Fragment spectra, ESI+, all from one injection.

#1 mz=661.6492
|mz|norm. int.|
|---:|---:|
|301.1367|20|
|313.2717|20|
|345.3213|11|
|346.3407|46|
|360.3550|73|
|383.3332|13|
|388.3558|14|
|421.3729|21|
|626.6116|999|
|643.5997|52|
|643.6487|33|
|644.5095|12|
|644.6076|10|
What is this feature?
Best ion formula, uncertain: C44H85O3+. This ion alone may not settle the call. Eluted at 9.1 min.

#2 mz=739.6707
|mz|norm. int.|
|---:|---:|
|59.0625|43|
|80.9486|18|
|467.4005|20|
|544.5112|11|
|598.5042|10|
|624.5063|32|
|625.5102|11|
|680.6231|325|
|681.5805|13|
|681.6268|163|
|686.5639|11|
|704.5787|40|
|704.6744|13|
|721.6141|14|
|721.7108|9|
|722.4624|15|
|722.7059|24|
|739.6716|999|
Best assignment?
Ranked ion formulas (unconfirmed): C48H87N2O3+, score 0.12. Eluted at 9.2 min.

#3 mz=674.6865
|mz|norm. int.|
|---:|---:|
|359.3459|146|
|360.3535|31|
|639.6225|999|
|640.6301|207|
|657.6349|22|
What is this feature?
Reads as inorganic or metal-containing ion. Eluted at 9.3 min.

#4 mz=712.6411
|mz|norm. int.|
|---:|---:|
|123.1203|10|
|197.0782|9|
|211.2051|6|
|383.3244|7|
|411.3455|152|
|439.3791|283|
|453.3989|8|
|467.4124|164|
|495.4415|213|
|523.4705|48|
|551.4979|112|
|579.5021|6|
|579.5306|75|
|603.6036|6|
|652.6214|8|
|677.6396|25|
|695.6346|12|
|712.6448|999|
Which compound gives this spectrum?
Likely formula C43H82O6 ([M+NH4]+, ion C43H86NO6+). Class: Glycerolipids. This scan alone may not settle the call. Eluted at 9.5 min.
Assigned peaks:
  411.3455 C25H47O4+
  439.3791 C27H51O4+
  495.4415 C31H59O4+
  523.4705 C33H63O4+
  712.6448 C43H86NO6+ (precursor)

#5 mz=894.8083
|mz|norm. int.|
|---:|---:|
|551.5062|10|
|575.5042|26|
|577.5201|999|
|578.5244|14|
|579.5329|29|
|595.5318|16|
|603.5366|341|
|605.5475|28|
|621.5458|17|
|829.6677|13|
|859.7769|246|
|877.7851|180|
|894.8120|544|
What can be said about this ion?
Best ion formula, uncertain: C55H108NO7+. Eluted at 9.6 min.
Assigned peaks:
  577.5201 C37H69O4+
  859.7769 C55H103O6+ loss of H2O + NH3
  877.7851 C55H105O7+ loss of NH3
  894.8120 C55H108NO7+ (precursor)

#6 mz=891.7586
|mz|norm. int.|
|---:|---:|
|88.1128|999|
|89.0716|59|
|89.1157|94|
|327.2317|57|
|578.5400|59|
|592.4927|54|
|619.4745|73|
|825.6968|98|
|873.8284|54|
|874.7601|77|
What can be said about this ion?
Fragments with one fitting formula: 89.0716 C3H9N2O+, 88.1128 C5H14N+. Eluted at 10.2 min.

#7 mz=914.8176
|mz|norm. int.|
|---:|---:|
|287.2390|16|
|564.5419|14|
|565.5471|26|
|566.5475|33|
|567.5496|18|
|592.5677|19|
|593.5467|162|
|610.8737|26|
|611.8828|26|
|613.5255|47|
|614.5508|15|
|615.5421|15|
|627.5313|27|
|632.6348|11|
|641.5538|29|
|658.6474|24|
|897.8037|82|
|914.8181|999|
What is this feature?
Best ion formula, uncertain: C58H108NO6+. This scan alone may not settle the call. Eluted at 10.7 min.

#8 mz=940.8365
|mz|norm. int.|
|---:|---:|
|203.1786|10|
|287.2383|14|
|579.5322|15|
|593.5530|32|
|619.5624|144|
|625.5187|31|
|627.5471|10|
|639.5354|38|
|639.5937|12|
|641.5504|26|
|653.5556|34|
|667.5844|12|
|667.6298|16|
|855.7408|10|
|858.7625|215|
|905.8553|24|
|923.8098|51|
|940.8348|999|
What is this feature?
Ion formula C60H110NO6+; adduct and structure open. Eluted at 10.7 min.

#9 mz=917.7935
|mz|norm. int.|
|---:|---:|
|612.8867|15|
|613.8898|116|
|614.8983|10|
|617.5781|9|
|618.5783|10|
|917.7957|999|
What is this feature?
Ion formula C59H106NaO5+; adduct and structure open. This ion alone may not settle the call. Eluted at 11.0 min.

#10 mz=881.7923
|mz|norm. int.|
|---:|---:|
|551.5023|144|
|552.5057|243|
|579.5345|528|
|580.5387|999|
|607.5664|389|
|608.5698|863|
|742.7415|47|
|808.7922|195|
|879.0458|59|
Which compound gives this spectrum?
Best ion formula, uncertain: C56H106NaO5+. This ion alone may not settle the call. Eluted at 11.0 min.

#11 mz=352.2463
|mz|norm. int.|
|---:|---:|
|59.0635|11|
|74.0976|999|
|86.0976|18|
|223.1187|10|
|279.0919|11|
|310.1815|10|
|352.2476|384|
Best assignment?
Best ion formula, uncertain: C20H34NO4+. This scan alone may not settle the call. Eluted at 11.4 min.

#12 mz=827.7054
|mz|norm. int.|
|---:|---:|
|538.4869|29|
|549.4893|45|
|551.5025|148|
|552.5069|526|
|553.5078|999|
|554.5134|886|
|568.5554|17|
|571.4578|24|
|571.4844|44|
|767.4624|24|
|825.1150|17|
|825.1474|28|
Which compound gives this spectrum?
Ion formula C51H96NaO6+; adduct and structure open. This ion alone may not settle the call. Eluted at 11.7 min.

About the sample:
Sample origin: Mus musculus
Run details: method: QTOF positive mode; material: macrophages; treatment: adipocyte conditioned medium, palmitate + oleate; genotype: RAGE knockout
Project: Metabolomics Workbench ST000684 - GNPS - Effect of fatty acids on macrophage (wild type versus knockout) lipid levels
